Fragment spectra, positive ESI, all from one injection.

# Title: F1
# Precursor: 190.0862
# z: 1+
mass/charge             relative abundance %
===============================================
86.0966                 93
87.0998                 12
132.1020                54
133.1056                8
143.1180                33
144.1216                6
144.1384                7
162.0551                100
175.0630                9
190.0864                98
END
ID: Likely formula C11H11NO2 ([M+H]+, ion C11H12NO2+). RT = 45 s

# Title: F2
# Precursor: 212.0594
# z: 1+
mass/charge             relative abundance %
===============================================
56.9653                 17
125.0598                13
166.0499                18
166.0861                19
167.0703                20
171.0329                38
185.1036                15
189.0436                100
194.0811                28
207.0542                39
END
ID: No formula scored well. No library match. RT = 44 s

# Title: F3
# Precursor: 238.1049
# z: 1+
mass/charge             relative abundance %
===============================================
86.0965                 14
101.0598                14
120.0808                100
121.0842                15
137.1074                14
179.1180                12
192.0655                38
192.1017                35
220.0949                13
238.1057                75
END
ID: Ion formula probably C10H17NNaO4+. Another ion of the same compound would help confirm this. RT = 40 s.
Fragment ions: 238.1057: C10H17NNaO4+ (precursor); 220.0949: C10H15NNaO3+ (loss of H2O); 120.0808: C8H10N+; 101.0598: C5H9O2+; 86.0965: C5H12N+

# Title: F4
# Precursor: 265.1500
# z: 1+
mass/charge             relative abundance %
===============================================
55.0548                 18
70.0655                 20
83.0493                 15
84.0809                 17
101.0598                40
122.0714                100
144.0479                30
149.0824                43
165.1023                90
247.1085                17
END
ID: Small ions: 149.0824 C7H9N4+, 122.0714 C6H8N3+, 84.0809 C5H10N+, 70.0655 C4H8N+, 55.0548 C4H7+. Possible markers: 84.0809 (lysine or pipecolate immonium), 70.0655 (proline immonium). No formula scored well. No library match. RT = 41 s

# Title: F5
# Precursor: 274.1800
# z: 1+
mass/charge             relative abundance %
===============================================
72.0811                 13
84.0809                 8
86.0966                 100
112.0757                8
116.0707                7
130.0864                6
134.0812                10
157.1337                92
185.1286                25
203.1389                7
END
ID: Small ions: 130.0864 C6H12NO2+, 116.0707 C5H10NO2+, 112.0757 C6H10NO+, 86.0966 C5H12N+, 84.0809 C5H10N+, 72.0811 C4H10N+. Possible markers: 86.0966 (leucine or isoleucine immonium). No formula scored well. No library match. RT = 37 s

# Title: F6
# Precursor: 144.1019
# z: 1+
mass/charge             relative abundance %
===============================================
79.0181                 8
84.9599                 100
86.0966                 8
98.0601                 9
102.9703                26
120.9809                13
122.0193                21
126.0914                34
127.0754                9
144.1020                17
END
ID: The ion is C7H14NO2+. Some main peaks are unassigned, so the spectrum may be mixed. RT = 38 s

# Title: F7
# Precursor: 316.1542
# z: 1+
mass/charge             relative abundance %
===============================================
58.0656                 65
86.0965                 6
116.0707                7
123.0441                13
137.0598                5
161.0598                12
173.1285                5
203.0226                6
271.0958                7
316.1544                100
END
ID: Likely C[N+]1(C)CCc2cc(O)c(O)cc2C1Cc1ccc(O)c(O)c1 (C18H22NO4, [M]+). RT = 40 s.
Fragment ions: 316.1544: C18H22NO4+ (precursor); 271.0958: C16H15O4+ (loss of C2H7N); 161.0598: C10H9O2+; 137.0598: C8H9O2+; 123.0441: C7H7O2+; 116.0707: C5H10NO2+; 86.0965: C5H12N+; 58.0656: C3H8N+ dimethyliminium
Possible structures (probability): C[N+]1(C)CCc2cc(O)c(O)cc2C1Cc1ccc(O)c(O)c1 as [M]+: 0.72; CCN1CCc2cc(O)c(O)cc2C1Cc1ccc(O)c(O)c1 as [M+H]+: 0.05; other: 0.23

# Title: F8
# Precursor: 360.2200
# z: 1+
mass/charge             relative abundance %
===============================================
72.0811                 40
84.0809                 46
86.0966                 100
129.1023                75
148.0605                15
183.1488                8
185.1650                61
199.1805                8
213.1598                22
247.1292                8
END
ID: Small ions: 129.1023 C6H13N2O+, 86.0966 C5H12N+, 84.0809 C5H10N+, 72.0811 C4H10N+. Possible markers: 86.0966 (leucine or isoleucine immonium), 84.0809 (lysine or pipecolate immonium). No formula scored well. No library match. RT = 41 s

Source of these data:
Organism: Homo sapiens
Instrument: Q Exactive
Study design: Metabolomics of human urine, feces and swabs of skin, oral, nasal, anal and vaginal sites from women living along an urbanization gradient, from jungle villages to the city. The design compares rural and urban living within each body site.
Sample metadata: material: feces; method: C18 positive ESI, Q Exactive; clinical group: healthy; extract: ethanol-water (9:1)
Study: Amerindians UrbanizationGradient
Keywords: feces, urine, skin, urban
MassIVE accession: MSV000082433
